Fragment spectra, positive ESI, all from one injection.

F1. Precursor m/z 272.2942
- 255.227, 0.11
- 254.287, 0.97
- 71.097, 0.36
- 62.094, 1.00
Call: Tentative composition C17H38NO+. It comes off at 7.5 min.

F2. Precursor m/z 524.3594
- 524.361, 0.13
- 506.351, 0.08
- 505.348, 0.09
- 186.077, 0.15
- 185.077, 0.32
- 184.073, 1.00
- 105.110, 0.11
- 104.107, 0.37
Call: Tentative composition C26H53NO7P+. What was isolated is the M+2 isotope of that ion. Estimated probability 0.77. It comes off at 7.6 min.

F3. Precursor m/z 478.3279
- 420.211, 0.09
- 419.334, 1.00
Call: The ion is C24H49NO6P+. It comes off at 7.4 min.

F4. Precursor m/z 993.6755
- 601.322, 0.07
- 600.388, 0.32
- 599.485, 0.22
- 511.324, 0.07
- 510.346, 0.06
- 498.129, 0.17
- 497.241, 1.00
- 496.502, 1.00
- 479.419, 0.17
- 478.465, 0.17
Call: Tentative composition C48H101N2O14P2+. What was isolated is the M+2 isotope of that ion. Estimated probability 0.78. It comes off at 7.4 min.

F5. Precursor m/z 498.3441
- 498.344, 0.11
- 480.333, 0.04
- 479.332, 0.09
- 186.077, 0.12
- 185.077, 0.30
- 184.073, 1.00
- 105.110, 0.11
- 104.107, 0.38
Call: Tentative composition C24H51NO7P+. What was isolated is the M+2 isotope of that ion. Estimated probability 0.60. It comes off at 7.5 min.

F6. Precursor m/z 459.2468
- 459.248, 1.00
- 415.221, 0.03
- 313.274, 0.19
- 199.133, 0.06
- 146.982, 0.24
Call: Tentatively C=COP(=O)(O)OCC(O)COC(=O)CCCCCCCCCCCCCCC or a related isomer (C21H41O7P, [M+Na]+). Estimated probability 0.50. It comes off at 7.5 min.
Possible structures for C21H41O7P [M+Na]+ (probability): C=COP(=O)(O)OCC(O)COC(=O)CCCCCCCCCCCCCCC (0.25); CCCCCCCCCCCCCCCC(=O)OCC(O)COP1(=O)OCCO1 (in silico) (0.10); other (0.65)

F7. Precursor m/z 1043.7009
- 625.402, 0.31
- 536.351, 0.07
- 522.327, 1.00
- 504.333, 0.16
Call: The ion is C52H105N2O14P2+. This scan alone may not settle the call. Some main peaks are unassigned, so the spectrum may be mixed. It comes off at 7.7 min.

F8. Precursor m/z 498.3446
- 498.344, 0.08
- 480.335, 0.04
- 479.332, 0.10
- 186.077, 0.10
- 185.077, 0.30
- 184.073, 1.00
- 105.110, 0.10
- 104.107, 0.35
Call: The ion is C24H51NO7P+. Likely class: Glycerophospholipids. What was isolated is the M+2 isotope of that ion. Estimated probability 0.93. It comes off at 7.4 min.

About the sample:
Source: Homo sapiens
Study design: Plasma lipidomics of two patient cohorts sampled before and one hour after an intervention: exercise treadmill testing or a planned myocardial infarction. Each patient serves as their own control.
Method: LC-MS positive mode, Orbitrap Velos, CSH column
Material: plasma
Extract: modified Folch chloroform/methanol
Dataset: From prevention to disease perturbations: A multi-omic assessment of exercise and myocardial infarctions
